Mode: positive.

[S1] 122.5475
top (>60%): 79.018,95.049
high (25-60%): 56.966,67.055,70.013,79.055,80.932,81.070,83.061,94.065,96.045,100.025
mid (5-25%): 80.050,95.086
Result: No confident match or formula. Retention 2.6 min.

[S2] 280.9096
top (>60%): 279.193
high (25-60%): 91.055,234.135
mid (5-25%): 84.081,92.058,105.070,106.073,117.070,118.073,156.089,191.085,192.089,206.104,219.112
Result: No confident match or formula. Retention 2.5 min.

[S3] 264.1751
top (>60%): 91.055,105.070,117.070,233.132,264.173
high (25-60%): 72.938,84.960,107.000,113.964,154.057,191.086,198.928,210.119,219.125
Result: Small ions: 117.070 C9H9+, 105.070 C8H9+, 91.055 C7H7+. Commonly read as 91.055 (benzyl or tropylium), though other structures fit. Retention 2.5 min.

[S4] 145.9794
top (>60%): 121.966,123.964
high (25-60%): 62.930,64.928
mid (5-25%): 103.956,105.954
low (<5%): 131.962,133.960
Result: Likely inorganic or metal-containing ion. Retention 2.5 min.

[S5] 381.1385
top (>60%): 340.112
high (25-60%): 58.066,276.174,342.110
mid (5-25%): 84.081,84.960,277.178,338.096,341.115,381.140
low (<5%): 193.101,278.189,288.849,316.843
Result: Small ions: 84.081 C5H10N+, 58.066 C3H8N+. Commonly read as 84.081 (lysine or pipecolate immonium), though other structures fit. Retention 2.5 min.

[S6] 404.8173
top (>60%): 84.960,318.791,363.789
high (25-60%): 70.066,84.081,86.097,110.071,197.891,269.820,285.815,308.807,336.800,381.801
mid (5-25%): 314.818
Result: Likely inorganic or metal-containing ion. Retention 2.5 min.

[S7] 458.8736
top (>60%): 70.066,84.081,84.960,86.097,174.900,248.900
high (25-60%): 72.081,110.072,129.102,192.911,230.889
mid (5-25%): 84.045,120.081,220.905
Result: Likely inorganic or metal-containing ion. A better scan would help confirm this. Retention 2.5 min.

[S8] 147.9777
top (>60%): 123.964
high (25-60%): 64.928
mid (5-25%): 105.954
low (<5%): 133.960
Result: Likely inorganic or metal-containing ion. Retention 2.5 min.

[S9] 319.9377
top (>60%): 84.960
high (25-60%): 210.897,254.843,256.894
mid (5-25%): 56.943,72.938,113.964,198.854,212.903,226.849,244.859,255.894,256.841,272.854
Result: Likely inorganic or metal-containing ion. Retention 2.5 min.

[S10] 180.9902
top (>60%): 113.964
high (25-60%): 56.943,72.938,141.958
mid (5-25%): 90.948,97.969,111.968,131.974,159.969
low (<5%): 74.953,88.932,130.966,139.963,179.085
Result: Likely inorganic or metal-containing ion. Retention 2.5 min.

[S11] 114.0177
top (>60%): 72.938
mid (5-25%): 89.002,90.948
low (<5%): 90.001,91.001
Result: Likely inorganic or metal-containing ion. Retention 2.5 min.

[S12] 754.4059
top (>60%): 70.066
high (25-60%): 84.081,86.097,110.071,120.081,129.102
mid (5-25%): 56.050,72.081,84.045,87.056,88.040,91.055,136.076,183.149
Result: Small ions: 120.081 C8H10N+, 110.071 C5H8N3+, 91.055 C7H7+, 88.040 C3H6NO2+, 87.056 C3H7N2O+, 86.097 C5H12N+, 84.081 C5H10N+, 84.045 C4H6NO+, 72.081 C4H10N+, 70.066 C4H8N+, 56.050 C3H6N+. Commonly read as 120.081 (phenylalanine immonium), 110.071 (histidine immonium), 86.097 (leucine or isoleucine immonium), though other structures fit. Retention 2.5 min.

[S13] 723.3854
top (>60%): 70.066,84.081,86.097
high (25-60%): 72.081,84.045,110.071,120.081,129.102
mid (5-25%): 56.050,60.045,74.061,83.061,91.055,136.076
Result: Small ions: 120.081 C8H10N+, 110.071 C5H8N3+, 91.055 C7H7+, 86.097 C5H12N+, 84.081 C5H10N+, 84.045 C4H6NO+, 83.061 C4H7N2+, 74.061 C3H8NO+, 72.081 C4H10N+, 70.066 C4H8N+, 60.045 C2H6NO+, 56.050 C3H6N+. Commonly read as 120.081 (phenylalanine immonium), 110.071 (histidine immonium), 86.097 (leucine or isoleucine immonium), though other structures fit. Retention 2.5 min.

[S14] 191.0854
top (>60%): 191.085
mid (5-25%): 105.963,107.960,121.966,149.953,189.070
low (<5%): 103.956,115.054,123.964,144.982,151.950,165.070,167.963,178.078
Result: Tentative composition C15H11+. Possibly formed in the source. Retention 2.5 min.

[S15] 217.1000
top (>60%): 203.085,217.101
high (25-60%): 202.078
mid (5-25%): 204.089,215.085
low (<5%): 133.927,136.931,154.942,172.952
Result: Tentative formulas, best first: C9H17N2O2S+, score 0.13. Retention 2.6 min.

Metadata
MS platform: Q Exactive Plus
Preparation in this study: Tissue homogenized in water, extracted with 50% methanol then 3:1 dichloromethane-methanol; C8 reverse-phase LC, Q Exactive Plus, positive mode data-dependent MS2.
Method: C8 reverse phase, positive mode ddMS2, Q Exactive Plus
Run type: standard
Project: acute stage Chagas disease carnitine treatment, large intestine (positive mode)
